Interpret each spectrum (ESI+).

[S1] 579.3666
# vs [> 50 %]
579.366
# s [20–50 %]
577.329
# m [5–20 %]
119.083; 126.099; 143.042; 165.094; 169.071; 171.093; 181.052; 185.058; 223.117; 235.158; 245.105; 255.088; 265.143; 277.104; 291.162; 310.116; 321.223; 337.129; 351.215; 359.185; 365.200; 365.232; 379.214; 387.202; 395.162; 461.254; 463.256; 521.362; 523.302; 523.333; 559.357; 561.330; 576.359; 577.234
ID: Precursor loses C4H8 to 523.302. No formula scored well. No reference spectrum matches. Eluted at 4.1 min.

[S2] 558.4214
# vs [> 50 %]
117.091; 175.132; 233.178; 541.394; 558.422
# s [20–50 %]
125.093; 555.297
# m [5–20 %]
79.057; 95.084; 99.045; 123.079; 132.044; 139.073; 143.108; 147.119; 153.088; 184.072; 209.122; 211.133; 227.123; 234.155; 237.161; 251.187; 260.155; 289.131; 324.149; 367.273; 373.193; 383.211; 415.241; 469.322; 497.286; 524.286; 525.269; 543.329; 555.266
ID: Precursor loses NH3 to 541.394. Ion formula probably C27H60NO10+. A better scan would help confirm this. Eluted at 4.5 min.

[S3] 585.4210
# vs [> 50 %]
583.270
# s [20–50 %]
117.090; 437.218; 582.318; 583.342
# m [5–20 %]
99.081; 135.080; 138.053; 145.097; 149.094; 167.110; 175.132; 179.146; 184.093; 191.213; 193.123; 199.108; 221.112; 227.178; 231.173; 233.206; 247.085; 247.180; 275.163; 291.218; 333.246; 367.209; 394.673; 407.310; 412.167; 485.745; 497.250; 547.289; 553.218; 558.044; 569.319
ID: Ion formula probably C29H61O11+. A better scan would help confirm this. Much of the strong signal is not assigned to this ion. Eluted at 4.6 min.

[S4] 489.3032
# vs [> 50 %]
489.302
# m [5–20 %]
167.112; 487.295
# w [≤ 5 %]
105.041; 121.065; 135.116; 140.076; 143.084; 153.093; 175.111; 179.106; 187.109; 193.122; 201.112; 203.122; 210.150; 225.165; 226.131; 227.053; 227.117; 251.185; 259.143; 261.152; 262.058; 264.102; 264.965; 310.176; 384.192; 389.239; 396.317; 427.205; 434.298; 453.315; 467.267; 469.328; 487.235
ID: Ion formula probably C23H46NaO9+. Another ion of the same compound would help confirm this. Eluted at 4.6 min.

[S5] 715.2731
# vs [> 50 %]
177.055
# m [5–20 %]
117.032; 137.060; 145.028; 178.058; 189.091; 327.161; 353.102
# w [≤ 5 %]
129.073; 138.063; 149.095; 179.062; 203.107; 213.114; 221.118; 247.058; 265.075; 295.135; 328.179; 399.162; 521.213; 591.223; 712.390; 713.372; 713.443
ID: [M+H]+ of C40H42O12, probably COc1cc(C=CC(=O)OCC(Cc2ccc(O)c(OC)c2)C(COC(=O)C=Cc2ccc(O)c(OC)c2)Cc2ccc(O)c(OC)c2)ccc1O. Likely class: Dibenzylbutane lignans. Confidence 0.71. Eluted at 5.1 min.
Possible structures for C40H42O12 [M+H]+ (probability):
  0.71 COc1cc(C=CC(=O)OCC(Cc2ccc(O)c(OC)c2)C(COC(=O)C=Cc2ccc(O)c(OC)c2)Cc2ccc(O)c(OC)c2)ccc1O
  0.04 COc1ccc(C=CC(=O)OCC(Cc2ccc(O)c(OC)c2)C(COC(=O)C=Cc2ccc(O)c(OC)c2)Cc2ccc(O)c(OC)c2)cc1O
  0.25 other

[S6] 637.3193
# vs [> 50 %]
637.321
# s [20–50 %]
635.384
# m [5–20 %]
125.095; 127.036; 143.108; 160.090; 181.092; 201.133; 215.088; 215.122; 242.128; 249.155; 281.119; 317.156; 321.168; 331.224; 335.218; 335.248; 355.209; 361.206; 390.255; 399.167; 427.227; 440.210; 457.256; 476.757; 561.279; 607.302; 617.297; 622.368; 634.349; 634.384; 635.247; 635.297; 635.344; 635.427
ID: Precursor loses C6H12O6 to 457.256. No formula scored well. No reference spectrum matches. Eluted at 5.2 min.

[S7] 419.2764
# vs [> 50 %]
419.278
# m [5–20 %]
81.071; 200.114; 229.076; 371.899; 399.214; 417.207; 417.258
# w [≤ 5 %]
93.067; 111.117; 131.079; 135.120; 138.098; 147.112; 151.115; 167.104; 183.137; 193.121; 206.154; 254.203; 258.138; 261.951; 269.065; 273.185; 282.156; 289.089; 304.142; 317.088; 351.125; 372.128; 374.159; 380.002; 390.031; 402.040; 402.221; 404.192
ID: Low-mass fragments fit 147.112 C6H15N2O2+, 111.117 C8H15+. No formula scored well. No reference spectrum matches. Eluted at 5.2 min.

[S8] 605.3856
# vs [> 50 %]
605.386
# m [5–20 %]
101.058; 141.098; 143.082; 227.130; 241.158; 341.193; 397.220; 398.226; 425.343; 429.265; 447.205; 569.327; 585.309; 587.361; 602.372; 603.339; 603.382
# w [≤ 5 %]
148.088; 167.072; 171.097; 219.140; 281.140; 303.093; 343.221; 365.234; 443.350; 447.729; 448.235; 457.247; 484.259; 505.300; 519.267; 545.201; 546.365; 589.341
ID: Ion formula probably C29H58NaO11+. Another ion of the same compound would help confirm this. Eluted at 5.2 min.

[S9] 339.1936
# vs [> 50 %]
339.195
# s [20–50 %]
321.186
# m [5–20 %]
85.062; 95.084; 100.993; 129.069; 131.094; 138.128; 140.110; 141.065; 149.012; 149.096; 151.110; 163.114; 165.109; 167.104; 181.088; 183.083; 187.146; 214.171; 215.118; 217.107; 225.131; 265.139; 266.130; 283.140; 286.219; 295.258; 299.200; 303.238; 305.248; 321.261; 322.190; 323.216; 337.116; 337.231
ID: Low-mass fragments fit 149.096 C10H13O+, 138.128 C9H16N+, 129.069 C10H9+. No formula scored well. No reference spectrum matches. Eluted at 5.3 min.

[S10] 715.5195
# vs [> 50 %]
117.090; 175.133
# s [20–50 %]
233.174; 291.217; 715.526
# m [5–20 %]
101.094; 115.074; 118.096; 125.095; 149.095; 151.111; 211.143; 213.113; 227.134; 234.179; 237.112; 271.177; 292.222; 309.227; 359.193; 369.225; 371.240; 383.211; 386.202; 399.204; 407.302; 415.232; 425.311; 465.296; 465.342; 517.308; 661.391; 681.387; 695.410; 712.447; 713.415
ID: [M+H]+ of C36H74O13, probably PPG (12), CC(O)COC(C)COC(C)COC(C)COC(C)COC(C)COC(C)COC(C)COC(C)COC(C)COC(C)COC(C)CO. A better scan would help confirm this. Confidence 0.78. Eluted at 5.4 min.
Possible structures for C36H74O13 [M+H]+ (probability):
  0.78 PPG (12), CC(O)COC(C)COC(C)COC(C)COC(C)COC(C)COC(C)COC(C)COC(C)COC(C)COC(C)COC(C)CO
  0.22 other

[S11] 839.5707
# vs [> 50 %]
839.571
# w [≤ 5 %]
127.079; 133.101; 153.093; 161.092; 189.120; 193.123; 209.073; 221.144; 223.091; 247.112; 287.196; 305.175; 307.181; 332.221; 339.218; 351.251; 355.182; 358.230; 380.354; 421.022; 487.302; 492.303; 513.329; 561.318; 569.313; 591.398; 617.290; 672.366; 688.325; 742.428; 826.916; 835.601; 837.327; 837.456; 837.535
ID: Ion formula probably C41H84NaO15+. Another ion of the same compound would help confirm this. Eluted at 5.6 min.

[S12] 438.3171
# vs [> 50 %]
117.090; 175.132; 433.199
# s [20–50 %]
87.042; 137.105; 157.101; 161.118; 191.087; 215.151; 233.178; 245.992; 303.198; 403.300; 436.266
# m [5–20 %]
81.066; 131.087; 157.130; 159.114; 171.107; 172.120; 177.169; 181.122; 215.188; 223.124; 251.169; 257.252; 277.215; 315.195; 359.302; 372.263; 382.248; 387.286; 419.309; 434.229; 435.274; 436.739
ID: Low-mass fragments fit 157.101 C12H13+. No formula scored well. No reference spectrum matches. Eluted at 5.9 min.

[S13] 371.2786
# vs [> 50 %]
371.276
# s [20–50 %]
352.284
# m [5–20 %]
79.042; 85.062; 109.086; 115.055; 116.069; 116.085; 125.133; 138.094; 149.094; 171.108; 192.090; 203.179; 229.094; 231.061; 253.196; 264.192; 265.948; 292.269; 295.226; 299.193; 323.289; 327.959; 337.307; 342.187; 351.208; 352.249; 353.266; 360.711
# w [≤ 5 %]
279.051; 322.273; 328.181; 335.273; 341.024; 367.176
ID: Low-mass fragments fit 115.055 C9H7+. No formula scored well. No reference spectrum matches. Eluted at 6.0 min.

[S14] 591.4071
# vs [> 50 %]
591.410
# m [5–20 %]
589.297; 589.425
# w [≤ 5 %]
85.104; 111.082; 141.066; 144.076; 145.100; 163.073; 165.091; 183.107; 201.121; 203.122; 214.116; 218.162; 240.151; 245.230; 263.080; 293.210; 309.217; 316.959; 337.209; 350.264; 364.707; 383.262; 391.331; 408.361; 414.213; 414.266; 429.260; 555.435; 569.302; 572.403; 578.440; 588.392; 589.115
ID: Ion formula probably C29H60NaO10+. Another ion of the same compound would help confirm this. Eluted at 6.0 min.

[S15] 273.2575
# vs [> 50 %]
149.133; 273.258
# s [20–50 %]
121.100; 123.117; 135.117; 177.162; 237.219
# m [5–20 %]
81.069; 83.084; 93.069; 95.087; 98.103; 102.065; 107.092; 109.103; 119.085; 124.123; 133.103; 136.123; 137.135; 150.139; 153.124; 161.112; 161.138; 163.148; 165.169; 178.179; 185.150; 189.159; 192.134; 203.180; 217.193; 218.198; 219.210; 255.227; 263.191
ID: Main product ions: 219.210 C16H27+, 163.148 C12H19+, 149.133 C11H17+, 135.117 C10H15+, 123.117 C9H15+, 81.069 C6H9+. Ion formula C20H33+; adduct and structure open. Eluted at 6.0 min.

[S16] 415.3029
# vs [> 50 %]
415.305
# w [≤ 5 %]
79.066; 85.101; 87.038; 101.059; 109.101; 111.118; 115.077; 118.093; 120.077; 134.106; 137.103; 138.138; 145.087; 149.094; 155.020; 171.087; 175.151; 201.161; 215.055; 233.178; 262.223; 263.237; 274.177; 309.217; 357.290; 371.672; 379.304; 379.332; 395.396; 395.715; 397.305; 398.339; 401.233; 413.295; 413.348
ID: Ion formula probably C21H44NaO6+. Another ion of the same compound would help confirm this. Eluted at 6.0 min.
